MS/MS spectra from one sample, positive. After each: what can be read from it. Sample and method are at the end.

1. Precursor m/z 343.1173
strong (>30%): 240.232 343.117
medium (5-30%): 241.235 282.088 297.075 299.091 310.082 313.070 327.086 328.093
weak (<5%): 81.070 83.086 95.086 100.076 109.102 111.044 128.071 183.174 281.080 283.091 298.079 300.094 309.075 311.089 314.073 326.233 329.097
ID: Composition C19H19O6+; not identified further. A better scan would help confirm this. Elutes at 4.4 min.

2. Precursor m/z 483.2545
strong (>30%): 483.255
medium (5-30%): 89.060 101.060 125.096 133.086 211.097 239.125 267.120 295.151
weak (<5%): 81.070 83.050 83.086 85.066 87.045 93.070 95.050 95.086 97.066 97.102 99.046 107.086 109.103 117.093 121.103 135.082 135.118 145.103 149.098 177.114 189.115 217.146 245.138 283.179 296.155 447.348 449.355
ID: C23H40NaO9+; most likely C23H40O9 as [M+Na]+. No structure assigned. This ion alone may not settle the call. Elutes at 4.4 min.
Peak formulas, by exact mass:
  81.070 C6H9+
  83.086 C6H11+
  89.060 C4H9O2+
  93.070 C7H9+
  95.086 C7H11+
  97.102 C7H13+
  101.060 C5H9O2+
  107.086 C8H11+
  125.096 C8H13O+
  211.097 C11H15O4+
  239.125 C11H20NaO4+
  245.138 C12H21O5+
  267.120 C12H20NaO5+
  295.151 C14H24NaO5+
  483.255 C23H40NaO9+ precursor

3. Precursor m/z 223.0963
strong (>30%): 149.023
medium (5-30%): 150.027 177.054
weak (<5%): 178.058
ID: Likely Diethyl phthalate, CCOC(=O)c1ccccc1C(=O)OCC (C12H14O4, [M+H]+). A better scan would help confirm this. Elutes at 4.5 min.
Ranked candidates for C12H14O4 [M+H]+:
  Diethyl phthalate, CCOC(=O)c1ccccc1C(=O)OCC 0.80
  not listed 0.20
Peak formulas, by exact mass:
  149.023 C8H5O3+
  177.054 C10H9O3+

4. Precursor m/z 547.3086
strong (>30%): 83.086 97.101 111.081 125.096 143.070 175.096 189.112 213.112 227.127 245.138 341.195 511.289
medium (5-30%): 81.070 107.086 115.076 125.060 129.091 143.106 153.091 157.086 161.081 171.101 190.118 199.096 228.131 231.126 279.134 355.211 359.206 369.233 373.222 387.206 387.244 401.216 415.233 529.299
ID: Ion formula probably C27H47O11+. Elutes at 4.5 min.
Peak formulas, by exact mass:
  81.070 C6H9+
  83.086 C6H11+
  97.101 C7H13+
  107.086 C8H11+
  111.081 C7H11O+
  115.076 C6H11O2+
  125.060 C7H9O2+
  125.096 C8H13O+
  129.091 C7H13O2+
  143.070 C7H11O3+
  143.106 C8H15O2+
  153.091 C9H13O2+
  157.086 C8H13O3+
  161.081 C7H13O4+
  171.101 C9H15O3+
  175.096 C8H15O4+
  189.112 C9H17O4+
  199.096 C10H15O4+
  213.112 C11H17O4+
  227.127 C12H19O4+
  245.138 C12H21O5+
  341.195 C18H29O6+
  355.211 C19H31O6+
  359.206 C18H31O7+
  373.222 C19H33O7+
  401.216 C20H33O8+
  415.233 C21H35O8+
  511.289 C27H43O9+

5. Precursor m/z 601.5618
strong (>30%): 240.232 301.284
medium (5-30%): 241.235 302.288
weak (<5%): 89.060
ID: Ion formula probably C34H73N4O4+. Elutes at 4.5 min.
Ranked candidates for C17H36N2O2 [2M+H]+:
  lauramidopropyl dimethylamine oxide, CCCCCCCCCCCC(=O)NCCC[N+](C)(C)[O-] 0.30
  not listed 0.70
Peak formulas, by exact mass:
  240.232 C15H30NO+
  301.284 C17H37N2O2+

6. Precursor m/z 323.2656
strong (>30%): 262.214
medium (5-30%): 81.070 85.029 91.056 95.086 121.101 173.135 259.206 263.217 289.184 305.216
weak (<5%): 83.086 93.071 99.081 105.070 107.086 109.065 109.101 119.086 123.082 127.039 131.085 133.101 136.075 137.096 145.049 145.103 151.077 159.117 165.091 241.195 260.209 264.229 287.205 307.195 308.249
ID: Likely lauramidopropyl dimethylamine oxide, CCCCCCCCCCCC(=O)NCCC[N+](C)(C)[O-] or a close isomer (C17H36N2O2, [M+Na]+). Likely class: Fatty Acyls. This ion alone may not settle the call. Elutes at 4.5 min.
Peak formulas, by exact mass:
  81.070 C6H9+
  85.029 C4H5O2+
  95.086 C7H11+
  107.086 C8H11+
  109.101 C8H13+
  121.101 C9H13+
  262.214 C15H29NNaO+

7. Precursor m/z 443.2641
strong (>30%): 81.070 83.086 93.070 97.102 107.086 125.096 135.117 153.127 189.112 217.143 227.127 346.310
medium (5-30%): 79.055 83.050 85.065 89.060 91.056 95.086 97.065 99.044 101.060 109.101 111.081 119.086 121.101 123.082 133.101 135.082 136.121 139.113 149.098 153.091 163.112 255.159 340.320 425.254
ID: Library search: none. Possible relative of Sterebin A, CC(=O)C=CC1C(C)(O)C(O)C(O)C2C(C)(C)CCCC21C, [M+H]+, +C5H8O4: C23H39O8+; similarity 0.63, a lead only. Tentative formulas, best first: C23H39O8+ (95% of fragment height). Assuming C23H39O8+: assigned ions: 425.254 C23H37O7+, 255.159 C14H23O4+, 227.127 C12H19O4+, 217.143 C11H21O4+, 189.112 C9H17O4+, 163.112 C11H15O+, 153.127 C10H17O+, 153.091 C9H13O2+, 135.117 C10H15+, 125.096 C8H13O+, 121.101 C9H13+, 119.086 C9H11+, 111.081 C7H11O+, 109.101 C8H13+, 107.086 C8H11+, 101.060 C5H9O2+, 99.044 C5H7O2+, 97.102 C7H13+, 97.065 C6H9O+, 95.086 C7H11+, 93.070 C7H9+, 89.060 C4H9O2+, 85.065 C5H9O+, 83.086 C6H11+, 81.070 C6H9+, 79.055 C6H7+. Precursor loses H2O to 425.254. Elutes at 4.5 min.

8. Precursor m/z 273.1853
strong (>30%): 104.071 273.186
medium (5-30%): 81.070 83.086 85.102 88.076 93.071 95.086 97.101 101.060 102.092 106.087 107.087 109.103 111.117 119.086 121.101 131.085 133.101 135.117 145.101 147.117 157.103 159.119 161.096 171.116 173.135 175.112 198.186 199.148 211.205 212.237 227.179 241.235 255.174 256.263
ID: Composition C18H25O2+; not identified further. Possibly formed in the source. Elutes at 4.5 min.
Peak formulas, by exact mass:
  81.070 C6H9+
  83.086 C6H11+
  85.102 C6H13+
  95.086 C7H11+
  97.101 C7H13+
  101.060 C5H9O2+
  111.117 C8H15+
  119.086 C9H11+
  121.101 C9H13+
  131.085 C10H11+
  135.117 C10H15+
  145.101 C11H13+
  147.117 C11H15+
  161.096 C11H13O+
  171.116 C13H15+
  175.112 C12H15O+
  199.148 C15H19+
  227.179 C17H23+
  255.174 C18H23O+
  273.186 C18H25O2+ precursor

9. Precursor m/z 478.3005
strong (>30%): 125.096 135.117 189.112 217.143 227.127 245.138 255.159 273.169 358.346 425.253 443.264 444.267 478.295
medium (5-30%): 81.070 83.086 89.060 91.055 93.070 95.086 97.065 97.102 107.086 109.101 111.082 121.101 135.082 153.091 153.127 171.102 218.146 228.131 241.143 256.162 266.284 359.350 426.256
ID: Ion formula probably C23H44NO9+. Elutes at 4.5 min.
Peak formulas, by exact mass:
  81.070 C6H9+
  83.086 C6H11+
  89.060 C4H9O2+
  91.055 C7H7+
  93.070 C7H9+
  95.086 C7H11+
  97.065 C6H9O+
  97.102 C7H13+
  107.086 C8H11+
  109.101 C8H13+
  121.101 C9H13+
  125.096 C8H13O+
  135.117 C10H15+
  153.091 C9H13O2+
  153.127 C10H17O+
  171.102 C9H15O3+
  189.112 C9H17O4+
  217.143 C11H21O4+
  227.127 C12H19O4+
  241.143 C13H21O4+
  245.138 C12H21O5+
  255.159 C14H23O4+
  266.284 C18H36N+
  273.169 C14H25O5+
  425.253 C23H37O7+
  443.264 C23H39O8+

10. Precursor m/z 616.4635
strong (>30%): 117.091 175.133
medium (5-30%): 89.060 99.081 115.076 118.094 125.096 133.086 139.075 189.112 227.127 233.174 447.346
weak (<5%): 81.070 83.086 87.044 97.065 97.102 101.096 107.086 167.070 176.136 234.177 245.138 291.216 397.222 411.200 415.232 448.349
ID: Tentatively PPG (10), CC(O)COC(C)COC(C)COC(C)COC(C)COC(C)COC(C)COC(C)COC(C)COC(C)CO (C30H62O11, [M+NH4]+). Elutes at 4.5 min.
Ranked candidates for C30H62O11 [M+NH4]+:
  PPG (10), CC(O)COC(C)COC(C)COC(C)COC(C)COC(C)COC(C)COC(C)COC(C)COC(C)CO 0.66
  CC(O)COC(C)COC(C)COC(C)COC(C)COCC(C)OCC(C)OCC(C)OCC(C)OCC(C)O 0.07
  not listed 0.27
Peak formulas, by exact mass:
  89.060 C4H9O2+
  97.102 C7H13+
  99.081 C6H11O+
  115.076 C6H11O2+
  117.091 C6H13O2+
  125.096 C8H13O+
  139.075 C8H11O2+
  175.133 C9H19O3+
  189.112 C9H17O4+
  227.127 C12H19O4+
  233.174 C12H25O4+

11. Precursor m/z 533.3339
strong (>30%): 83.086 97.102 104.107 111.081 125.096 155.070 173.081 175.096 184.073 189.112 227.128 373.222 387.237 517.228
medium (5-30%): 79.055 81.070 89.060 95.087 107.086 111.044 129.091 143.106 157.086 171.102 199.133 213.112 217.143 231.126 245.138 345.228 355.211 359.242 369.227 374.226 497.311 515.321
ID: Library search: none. Tentative formulas, best first: C26H50N2O7P+ (92% of fragment height); C28H45N4O6+ (95% of fragment height); C31H46N2NaO4+ (88% of fragment height). By mass alone: 171.102 C9H15O3+, 157.086 C8H13O3+, 155.070 C8H11O3+, 129.091 C7H13O2+, 125.096 C8H13O+, 111.081 C7H11O+, 111.044 C6H7O2+, 107.086 C8H11+, 104.107 C5H14NO+, 97.102 C7H13+, 89.060 C4H9O2+, 83.086 C6H11+, 81.070 C6H9+, 79.055 C6H7+. Often a marker: 104.107 (choline); isomers are possible. Elutes at 4.5 min.

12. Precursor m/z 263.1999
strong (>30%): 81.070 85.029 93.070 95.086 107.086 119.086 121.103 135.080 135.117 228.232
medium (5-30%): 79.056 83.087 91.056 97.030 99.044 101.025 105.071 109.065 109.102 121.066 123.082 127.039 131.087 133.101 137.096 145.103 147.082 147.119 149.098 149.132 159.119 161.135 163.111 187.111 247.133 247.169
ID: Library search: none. No confident formula. By mass alone: 149.132 C11H17+, 137.096 C9H13O+, 135.117 C10H15+, 135.080 C9H11O+, 119.086 C9H11+, 109.102 C8H13+, 109.065 C7H9O+, 107.086 C8H11+, 99.044 C5H7O2+, 95.086 C7H11+, 93.070 C7H9+, 85.029 C4H5O2+, 81.070 C6H9+. Elutes at 4.5 min.

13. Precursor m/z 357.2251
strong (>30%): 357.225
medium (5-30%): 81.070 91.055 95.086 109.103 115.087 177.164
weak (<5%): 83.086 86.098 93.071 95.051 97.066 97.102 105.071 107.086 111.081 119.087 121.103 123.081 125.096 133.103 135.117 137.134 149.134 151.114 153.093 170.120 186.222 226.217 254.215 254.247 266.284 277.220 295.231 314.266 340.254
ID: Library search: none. No confident formula. By mass alone: 135.117 C10H15+, 125.096 C8H13O+, 123.081 C8H11O+, 115.087 C5H11N2O+, 111.081 C7H11O+, 107.086 C8H11+, 97.102 C7H13+, 95.086 C7H11+, 91.055 C7H7+, 83.086 C6H11+, 81.070 C6H9+. Often a marker: 91.055 (benzyl or tropylium); isomers are possible. Elutes at 4.5 min.

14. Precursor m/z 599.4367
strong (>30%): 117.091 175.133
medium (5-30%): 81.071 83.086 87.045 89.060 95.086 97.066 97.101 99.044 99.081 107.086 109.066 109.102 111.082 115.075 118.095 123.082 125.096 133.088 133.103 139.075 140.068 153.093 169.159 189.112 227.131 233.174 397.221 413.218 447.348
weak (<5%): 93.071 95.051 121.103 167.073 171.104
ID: Ion formula probably C30H63O11+. This ion alone may not settle the call. Elutes at 4.5 min.
Peak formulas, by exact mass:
  83.086 C6H11+
  89.060 C4H9O2+
  95.086 C7H11+
  97.101 C7H13+
  99.044 C5H7O2+
  99.081 C6H11O+
  107.086 C8H11+
  109.102 C8H13+
  115.075 C6H11O2+
  117.091 C6H13O2+
  125.096 C8H13O+
  139.075 C8H11O2+
  169.159 C11H21O+
  175.133 C9H19O3+
  189.112 C9H17O4+
  233.174 C12H25O4+

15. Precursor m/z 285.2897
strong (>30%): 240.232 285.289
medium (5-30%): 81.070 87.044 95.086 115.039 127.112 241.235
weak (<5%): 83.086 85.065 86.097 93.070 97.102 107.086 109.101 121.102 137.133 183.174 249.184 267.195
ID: Likely N-[3-(Dimethylamino)propyl]dodecanamide, CCCCCCCCCCCC(=O)NCCCN(C)C or a close isomer (C17H36N2O, [M+H]+). Elutes at 4.5 min.
Ranked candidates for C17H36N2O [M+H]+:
  N-[3-(Dimethylamino)propyl]dodecanamide, CCCCCCCCCCCC(=O)NCCCN(C)C 0.70
  not listed 0.30
Peak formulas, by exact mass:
  81.070 C6H9+
  95.086 C7H11+
  109.101 C8H13+
  127.112 C8H15O+
  240.232 C15H30NO+
  285.289 C17H37N2O+ precursor

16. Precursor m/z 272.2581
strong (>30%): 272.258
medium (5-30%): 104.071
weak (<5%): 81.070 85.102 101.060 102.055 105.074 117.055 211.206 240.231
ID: Likely 2-(Dodecyldimethylammonio)acetate, CCCCCCCCCCCC[N+](C)(C)CC(=O)[O-] or a close isomer (C16H33NO2, [M+H]+). Elutes at 4.6 min.
Ranked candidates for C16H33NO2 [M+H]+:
  2-(Dodecyldimethylammonio)acetate, CCCCCCCCCCCC[N+](C)(C)CC(=O)[O-] 0.78
  not listed 0.22
Peak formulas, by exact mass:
  85.102 C6H13+
  104.071 C4H10NO2+
  272.258 C16H34NO2+ precursor

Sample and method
Source given for the study: environmental samples
Instrument: Q Exactive
Extract: 50% ethanol swab
Setting: roommates apartment
Material: surface swab
Title: MS Human Habitat Group 4
Repository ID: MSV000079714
